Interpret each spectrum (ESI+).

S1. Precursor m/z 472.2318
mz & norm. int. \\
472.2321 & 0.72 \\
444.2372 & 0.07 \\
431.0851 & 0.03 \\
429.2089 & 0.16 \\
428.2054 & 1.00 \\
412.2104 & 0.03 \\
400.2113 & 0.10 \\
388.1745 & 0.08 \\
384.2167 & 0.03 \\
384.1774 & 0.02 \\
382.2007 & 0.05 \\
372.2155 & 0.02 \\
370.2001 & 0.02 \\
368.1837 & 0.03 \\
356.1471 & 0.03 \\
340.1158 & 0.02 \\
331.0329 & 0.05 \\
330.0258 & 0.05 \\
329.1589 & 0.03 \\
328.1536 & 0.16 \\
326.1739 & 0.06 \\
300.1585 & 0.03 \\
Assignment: Best ion formula, uncertain: C26H34NO7+. Estimated probability 0.63. Observed at 4.2 min.
Annotated peaks: 472.2321 C26H34NO7+ (precursor) | 444.2372 C25H34NO6+ | 428.2054 C24H30NO6+ | 400.2113 C23H30NO5+ | 388.1745 C21H26NO6+ | 382.2007 C23H28NO4+ | 328.1536 C19H22NO4+ | 326.1739 C20H24NO3+

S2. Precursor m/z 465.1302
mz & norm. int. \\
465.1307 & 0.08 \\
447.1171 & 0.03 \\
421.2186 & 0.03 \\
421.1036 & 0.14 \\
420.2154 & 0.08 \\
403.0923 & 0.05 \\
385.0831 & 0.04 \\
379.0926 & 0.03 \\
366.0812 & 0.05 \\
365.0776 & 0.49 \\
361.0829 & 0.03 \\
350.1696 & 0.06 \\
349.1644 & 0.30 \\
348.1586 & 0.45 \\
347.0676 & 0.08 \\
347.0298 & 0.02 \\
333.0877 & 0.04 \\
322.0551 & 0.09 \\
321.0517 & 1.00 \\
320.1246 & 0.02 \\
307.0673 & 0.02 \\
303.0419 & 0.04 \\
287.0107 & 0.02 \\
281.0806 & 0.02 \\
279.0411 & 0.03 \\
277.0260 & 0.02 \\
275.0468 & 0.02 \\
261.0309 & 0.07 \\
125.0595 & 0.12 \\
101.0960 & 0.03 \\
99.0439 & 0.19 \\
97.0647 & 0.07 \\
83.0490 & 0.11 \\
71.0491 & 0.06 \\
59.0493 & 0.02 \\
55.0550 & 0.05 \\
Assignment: By mass alone: 125.0595 C7H9O2+, 99.0439 C5H7O2+, 97.0647 C6H9O+, 83.0490 C5H7O+, 71.0491 C4H7O+. Observed at 4.3 min.

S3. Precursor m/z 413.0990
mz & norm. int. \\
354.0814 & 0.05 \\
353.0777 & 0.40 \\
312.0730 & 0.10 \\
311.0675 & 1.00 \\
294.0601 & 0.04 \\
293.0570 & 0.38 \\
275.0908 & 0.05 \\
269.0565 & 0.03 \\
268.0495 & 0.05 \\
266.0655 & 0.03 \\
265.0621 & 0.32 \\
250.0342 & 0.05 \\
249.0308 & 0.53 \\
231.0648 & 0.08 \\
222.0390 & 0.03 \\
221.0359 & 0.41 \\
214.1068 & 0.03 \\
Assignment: Likely formula C19H21ClO8 ([M+H]+, ion C19H22ClO8+). Estimated probability 0.79. Observed at 4.3 min.
Annotated peaks: 353.0777 C17H18ClO6+ | 311.0675 C15H16ClO5+ | 293.0570 C15H14ClO4+ | 275.0908 C15H15O5+ | 265.0621 C14H14ClO3+ | 249.0308 C13H10ClO3+ | 231.0648 C13H11O4+ | 221.0359 C12H10ClO2+

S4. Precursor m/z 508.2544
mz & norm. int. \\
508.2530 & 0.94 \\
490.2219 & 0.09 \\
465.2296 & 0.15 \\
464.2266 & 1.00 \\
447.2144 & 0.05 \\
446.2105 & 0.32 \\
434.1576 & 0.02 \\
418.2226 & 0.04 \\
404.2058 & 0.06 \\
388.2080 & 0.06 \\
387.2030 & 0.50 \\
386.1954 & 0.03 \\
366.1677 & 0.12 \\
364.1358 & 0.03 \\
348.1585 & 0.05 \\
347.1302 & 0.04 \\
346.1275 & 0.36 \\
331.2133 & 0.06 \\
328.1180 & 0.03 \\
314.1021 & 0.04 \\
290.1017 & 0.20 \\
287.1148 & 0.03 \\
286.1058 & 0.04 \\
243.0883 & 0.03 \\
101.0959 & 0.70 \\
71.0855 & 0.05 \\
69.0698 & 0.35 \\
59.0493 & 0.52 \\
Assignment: By mass alone: 101.0959 C6H13O+, 71.0855 C5H11+, 69.0698 C5H9+, 59.0493 C3H7O+. Observed at 4.3 min.

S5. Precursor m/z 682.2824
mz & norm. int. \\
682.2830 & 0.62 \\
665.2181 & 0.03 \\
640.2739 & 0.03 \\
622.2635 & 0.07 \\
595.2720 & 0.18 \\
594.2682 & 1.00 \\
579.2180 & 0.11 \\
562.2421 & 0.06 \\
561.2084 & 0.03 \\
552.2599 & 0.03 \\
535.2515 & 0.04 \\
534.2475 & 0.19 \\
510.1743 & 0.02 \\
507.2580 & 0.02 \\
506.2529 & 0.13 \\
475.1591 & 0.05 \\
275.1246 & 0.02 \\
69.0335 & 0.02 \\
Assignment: Ranked ion formulas (unconfirmed): C34H45NNaO12+, score 0.18. Neutral losses: C6H8O6 to 506.2529. Observed at 4.3 min.

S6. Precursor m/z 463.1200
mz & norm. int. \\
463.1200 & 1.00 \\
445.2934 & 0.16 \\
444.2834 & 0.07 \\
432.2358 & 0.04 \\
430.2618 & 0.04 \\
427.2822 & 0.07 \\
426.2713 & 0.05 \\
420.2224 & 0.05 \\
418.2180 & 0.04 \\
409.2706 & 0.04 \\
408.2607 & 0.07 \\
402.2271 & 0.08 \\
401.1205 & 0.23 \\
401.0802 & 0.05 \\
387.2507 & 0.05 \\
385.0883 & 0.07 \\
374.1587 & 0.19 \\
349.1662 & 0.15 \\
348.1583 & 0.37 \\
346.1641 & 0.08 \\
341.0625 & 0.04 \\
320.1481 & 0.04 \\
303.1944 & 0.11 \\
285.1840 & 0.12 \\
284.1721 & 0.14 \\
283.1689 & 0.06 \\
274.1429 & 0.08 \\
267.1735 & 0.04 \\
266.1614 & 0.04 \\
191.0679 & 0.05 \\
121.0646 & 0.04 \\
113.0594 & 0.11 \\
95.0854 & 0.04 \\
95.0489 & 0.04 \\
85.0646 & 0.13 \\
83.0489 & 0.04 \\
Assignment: Ion formula C20H24NaO11+; adduct and structure open. Another ion of the same compound would help confirm this. Observed at 4.3 min.

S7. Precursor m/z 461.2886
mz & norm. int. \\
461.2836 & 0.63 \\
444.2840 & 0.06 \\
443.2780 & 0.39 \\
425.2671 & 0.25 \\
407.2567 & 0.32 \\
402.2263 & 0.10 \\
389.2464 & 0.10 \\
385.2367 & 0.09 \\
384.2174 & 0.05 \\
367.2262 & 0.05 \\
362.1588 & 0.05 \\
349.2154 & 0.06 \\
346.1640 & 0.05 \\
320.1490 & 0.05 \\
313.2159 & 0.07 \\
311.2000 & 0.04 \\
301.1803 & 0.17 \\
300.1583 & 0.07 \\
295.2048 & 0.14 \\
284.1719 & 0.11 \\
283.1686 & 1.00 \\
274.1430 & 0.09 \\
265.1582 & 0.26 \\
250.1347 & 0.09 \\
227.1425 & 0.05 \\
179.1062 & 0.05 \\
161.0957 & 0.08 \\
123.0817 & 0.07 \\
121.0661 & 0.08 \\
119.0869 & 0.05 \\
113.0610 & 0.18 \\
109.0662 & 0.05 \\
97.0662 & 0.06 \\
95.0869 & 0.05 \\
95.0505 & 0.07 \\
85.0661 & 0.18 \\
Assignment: Neutral losses: H2O to 443.2780, 2 H2O to 425.2671, 3 H2O to 407.2567. Observed at 4.3 min.

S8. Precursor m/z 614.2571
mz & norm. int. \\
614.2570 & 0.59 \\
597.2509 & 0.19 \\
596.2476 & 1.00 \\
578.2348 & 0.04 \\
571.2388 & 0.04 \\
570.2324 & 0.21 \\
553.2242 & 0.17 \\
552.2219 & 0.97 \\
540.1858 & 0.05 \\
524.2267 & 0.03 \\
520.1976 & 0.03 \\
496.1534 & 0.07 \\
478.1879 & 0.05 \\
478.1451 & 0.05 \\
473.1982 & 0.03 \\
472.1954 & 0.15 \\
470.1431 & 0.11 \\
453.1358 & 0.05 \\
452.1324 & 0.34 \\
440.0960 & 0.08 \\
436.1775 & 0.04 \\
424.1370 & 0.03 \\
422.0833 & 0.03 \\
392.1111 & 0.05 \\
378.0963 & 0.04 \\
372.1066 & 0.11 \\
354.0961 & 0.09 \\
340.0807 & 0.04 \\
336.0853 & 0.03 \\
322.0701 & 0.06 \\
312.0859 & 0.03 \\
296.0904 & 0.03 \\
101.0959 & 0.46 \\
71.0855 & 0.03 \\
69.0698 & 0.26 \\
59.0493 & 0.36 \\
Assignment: Neutral losses: H2O to 596.2476. By mass alone: 101.0959 C6H13O+, 69.0698 C5H9+, 59.0493 C3H7O+. Observed at 4.3 min.

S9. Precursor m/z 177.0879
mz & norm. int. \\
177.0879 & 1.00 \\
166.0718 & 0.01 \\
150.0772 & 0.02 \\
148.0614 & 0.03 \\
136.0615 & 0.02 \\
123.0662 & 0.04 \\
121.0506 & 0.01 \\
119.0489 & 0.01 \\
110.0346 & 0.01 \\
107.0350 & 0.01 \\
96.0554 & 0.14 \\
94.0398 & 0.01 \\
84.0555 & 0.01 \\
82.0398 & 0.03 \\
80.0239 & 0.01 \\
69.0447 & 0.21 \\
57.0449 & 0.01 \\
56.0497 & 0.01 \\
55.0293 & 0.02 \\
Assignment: Likely formula C7H8N6 ([M+H]+, ion C7H9N6+). Estimated probability 0.75. Observed at 4.3 min.
Annotated peaks: 177.0879 C7H9N6+ (precursor) | 150.0772 C6H8N5+ | 148.0614 C6H6N5+ | 136.0615 C5H6N5+ | 123.0662 C5H7N4+ | 121.0506 C5H5N4+ | 96.0554 C4H6N3+ | 94.0398 C4H4N3+ | 84.0555 C3H6N3+ | 82.0398 C3H4N3+ | 80.0239 C3H2N3+ | 69.0447 C3H5N2+ | 57.0449 C2H5N2+ | 56.0497 C3H6N+ | 55.0293 C2H3N2+

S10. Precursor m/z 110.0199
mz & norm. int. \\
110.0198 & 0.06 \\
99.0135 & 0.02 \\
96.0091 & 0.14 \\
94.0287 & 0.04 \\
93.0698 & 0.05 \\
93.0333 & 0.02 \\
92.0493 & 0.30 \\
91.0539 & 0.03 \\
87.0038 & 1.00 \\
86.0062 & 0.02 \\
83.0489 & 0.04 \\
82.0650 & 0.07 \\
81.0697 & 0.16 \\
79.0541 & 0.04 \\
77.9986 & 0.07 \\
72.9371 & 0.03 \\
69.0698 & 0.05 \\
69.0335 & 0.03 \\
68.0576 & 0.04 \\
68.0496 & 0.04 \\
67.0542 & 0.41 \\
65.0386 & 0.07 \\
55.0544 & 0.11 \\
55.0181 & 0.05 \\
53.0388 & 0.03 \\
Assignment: By mass alone: 65.0386 C5H5+. Observed at 4.4 min.

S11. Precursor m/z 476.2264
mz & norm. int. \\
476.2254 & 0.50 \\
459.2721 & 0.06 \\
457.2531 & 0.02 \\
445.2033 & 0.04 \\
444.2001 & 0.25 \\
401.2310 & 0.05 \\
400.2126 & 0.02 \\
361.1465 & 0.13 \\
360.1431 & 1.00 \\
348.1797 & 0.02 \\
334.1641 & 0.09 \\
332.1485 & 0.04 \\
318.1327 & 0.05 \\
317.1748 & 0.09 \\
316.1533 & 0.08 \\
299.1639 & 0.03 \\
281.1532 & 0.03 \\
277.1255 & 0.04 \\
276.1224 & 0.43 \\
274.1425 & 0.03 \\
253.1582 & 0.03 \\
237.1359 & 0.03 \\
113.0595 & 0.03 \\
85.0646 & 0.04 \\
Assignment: Ranked ion formulas (unconfirmed): C25H34NO8+, score 0.64. Under C25H34NO8+: fragment formulas: 444.2001 C24H30NO7+, 401.2310 C24H33O5+, 360.1431 C19H22NO6+, 334.1641 C18H24NO5+, 332.1485 C18H22NO5+, 318.1327 C17H20NO5+, 317.1748 C19H25O4+, 316.1533 C18H22NO4+, 276.1224 C15H18NO4+, 85.0646 C5H9O+. Neutral losses: CH4O to 444.2001. Observed at 4.4 min.

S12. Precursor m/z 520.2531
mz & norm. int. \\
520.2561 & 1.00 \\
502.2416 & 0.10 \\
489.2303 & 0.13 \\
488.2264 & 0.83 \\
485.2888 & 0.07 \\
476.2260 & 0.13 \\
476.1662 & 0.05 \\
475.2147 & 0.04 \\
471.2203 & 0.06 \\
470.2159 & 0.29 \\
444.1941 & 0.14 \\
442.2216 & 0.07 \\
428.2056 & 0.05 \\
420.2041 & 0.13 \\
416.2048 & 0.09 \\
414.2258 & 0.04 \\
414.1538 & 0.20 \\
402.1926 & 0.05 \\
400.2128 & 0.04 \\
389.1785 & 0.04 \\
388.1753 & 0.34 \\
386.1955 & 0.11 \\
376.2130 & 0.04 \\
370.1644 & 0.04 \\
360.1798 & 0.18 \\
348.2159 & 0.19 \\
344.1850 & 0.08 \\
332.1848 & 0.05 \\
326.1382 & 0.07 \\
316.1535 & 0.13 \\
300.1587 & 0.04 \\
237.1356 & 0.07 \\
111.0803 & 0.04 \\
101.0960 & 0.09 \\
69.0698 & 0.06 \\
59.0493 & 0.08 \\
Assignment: Best ion formula, uncertain: C27H38NO9+. Estimated probability 0.60. Observed at 4.4 min.
Annotated peaks: 520.2561 C27H38NO9+ (precursor) | 502.2416 C27H36NO8+ | 488.2264 C26H34NO8+ | 476.2260 C25H34NO8+ | 470.2159 C26H32NO7+ | 442.2216 C25H32NO6+ | 428.2056 C24H30NO6+ | 416.2048 C23H30NO6+ | 414.2258 C24H32NO5+ | 400.2128 C23H30NO5+ | 388.1753 C21H26NO6+ | 386.1955 C22H28NO5+ | 370.1644 C21H24NO5+ | 360.1798 C20H26NO5+ | 348.2159 C20H30NO4+ | 344.1850 C20H26NO4+ | 332.1848 C19H26NO4+ | 326.1382 C19H20NO4+ | 316.1535 C18H22NO4+ | 300.1587 C18H22NO3+ | 111.0803 C7H11O+ | 101.0960 C6H13O+ | 69.0698 C5H9+ | 59.0493 C3H7O+

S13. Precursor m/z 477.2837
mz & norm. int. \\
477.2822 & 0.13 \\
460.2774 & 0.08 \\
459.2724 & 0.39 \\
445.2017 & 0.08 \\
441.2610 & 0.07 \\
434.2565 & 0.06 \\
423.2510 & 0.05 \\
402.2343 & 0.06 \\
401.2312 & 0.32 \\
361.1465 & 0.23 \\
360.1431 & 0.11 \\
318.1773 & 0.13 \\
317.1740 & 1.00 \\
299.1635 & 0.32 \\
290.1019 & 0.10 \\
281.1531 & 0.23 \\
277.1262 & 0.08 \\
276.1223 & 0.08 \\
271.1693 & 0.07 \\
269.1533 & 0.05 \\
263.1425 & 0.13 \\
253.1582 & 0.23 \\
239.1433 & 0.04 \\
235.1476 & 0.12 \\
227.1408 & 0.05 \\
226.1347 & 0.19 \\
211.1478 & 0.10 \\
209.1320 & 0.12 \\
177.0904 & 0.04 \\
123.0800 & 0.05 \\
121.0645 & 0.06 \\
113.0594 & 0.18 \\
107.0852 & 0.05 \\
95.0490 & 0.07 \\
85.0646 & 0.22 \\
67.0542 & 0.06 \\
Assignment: Likely formula C27H40O7 ([M+H]+, ion C27H41O7+). Estimated probability 0.87. Observed at 4.4 min.
Annotated peaks: 477.2822 C27H41O7+ (precursor) | 459.2724 C27H39O6+ | 441.2610 C27H37O5+ | 423.2510 C27H35O4+ | 401.2312 C24H33O5+ | 317.1740 C19H25O4+ | 299.1635 C19H23O3+ | 271.1693 C18H23O2+ | 269.1533 C18H21O2+ | 253.1582 C18H21O+ | 239.1433 C17H19O+ | 235.1476 C18H19+ | 226.1347 C16H18O+• | 211.1478 C16H19+ | 209.1320 C16H17+ | 177.0904 C11H13O2+ | 123.0800 C8H11O+ | 121.0645 C8H9O+ | 113.0594 C6H9O2+ | 107.0852 C8H11+ | 95.0490 C6H7O+ | 85.0646 C5H9O+ | 67.0542 C5H7+

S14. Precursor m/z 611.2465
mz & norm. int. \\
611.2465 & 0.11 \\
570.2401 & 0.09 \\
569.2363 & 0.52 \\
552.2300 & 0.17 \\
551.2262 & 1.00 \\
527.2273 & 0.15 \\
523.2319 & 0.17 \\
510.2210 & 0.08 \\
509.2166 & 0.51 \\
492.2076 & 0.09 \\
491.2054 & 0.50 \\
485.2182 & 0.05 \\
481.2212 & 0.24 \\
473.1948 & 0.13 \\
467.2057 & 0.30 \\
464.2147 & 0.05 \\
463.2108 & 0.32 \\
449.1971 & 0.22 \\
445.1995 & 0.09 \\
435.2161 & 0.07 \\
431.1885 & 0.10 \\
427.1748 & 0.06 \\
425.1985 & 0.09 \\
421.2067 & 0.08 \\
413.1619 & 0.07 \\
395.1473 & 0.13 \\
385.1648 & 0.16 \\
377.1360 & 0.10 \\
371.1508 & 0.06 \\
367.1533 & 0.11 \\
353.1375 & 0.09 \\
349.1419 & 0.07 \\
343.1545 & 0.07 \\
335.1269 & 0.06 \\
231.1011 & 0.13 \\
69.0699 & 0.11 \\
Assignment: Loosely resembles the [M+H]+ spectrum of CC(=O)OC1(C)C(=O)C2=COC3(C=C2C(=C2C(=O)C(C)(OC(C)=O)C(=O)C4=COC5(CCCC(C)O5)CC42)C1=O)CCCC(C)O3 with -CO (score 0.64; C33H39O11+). Ranked ion formulas (unconfirmed): C33H39O11+, score 0.75. Top candidate: [M+H]+ of C33H38O11. Under C33H39O11+: fragments: 569.2363 C31H37O10+, 551.2262 C31H35O9+, 527.2273 C29H35O9+, 523.2319 C30H35O8+, 509.2166 C29H33O8+, 491.2054 C29H31O7+, 485.2182 C27H33O8+, 481.2212 C28H33O7+, 473.1948 C29H29O6+, 467.2057 C27H31O7+, 463.2108 C28H31O6+, 449.1971 C27H29O6+, 445.1995 C28H29O5+, 435.2161 C27H31O5+, 431.1885 C20H31O10+, 427.1748 C24H27O7+, 395.1473 C23H23O6+, 385.1648 C22H25O6+, 377.1360 C23H21O5+, 367.1533 C22H23O5+, 353.1375 C21H21O5+, 349.1419 C22H21O4+, 343.1545 C20H23O5+, 335.1269 C21H19O4+, 231.1011 C14H15O3+, 69.0699 C5H9+. Neutral losses: C2H2O to 569.2363, C2H4O2 to 551.2262. Observed at 4.4 min.

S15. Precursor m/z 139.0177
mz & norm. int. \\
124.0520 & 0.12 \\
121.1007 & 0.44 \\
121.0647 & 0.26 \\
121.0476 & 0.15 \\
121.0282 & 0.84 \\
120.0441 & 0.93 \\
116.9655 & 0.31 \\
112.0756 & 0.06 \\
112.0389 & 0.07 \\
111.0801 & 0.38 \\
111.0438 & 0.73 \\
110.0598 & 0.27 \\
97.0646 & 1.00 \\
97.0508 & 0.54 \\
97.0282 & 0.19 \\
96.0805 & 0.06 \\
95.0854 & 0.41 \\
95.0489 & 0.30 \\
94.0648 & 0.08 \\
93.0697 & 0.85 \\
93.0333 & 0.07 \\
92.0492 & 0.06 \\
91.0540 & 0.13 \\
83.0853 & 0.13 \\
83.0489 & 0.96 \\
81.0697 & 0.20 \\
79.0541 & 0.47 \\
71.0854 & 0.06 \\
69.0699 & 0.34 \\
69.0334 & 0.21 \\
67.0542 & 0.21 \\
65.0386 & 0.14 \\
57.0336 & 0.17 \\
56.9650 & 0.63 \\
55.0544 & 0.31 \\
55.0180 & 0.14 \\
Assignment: Probably not a sample metabolite as such: calcium adduct ion, CaC4H7N2O+. A better scan would help confirm this. Estimated probability 0.77. Observed at 4.4 min.

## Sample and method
Species: Alternaria
Instrument: Q Exactive
Preparation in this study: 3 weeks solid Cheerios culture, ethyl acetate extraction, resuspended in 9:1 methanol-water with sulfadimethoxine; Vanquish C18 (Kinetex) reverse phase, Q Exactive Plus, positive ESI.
Extract: ethyl acetate
Time: 3 weeks
Material: fungal culture extract
Method: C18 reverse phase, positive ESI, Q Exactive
Dataset: Chemical and Genetic Fungal Diversity
Accession: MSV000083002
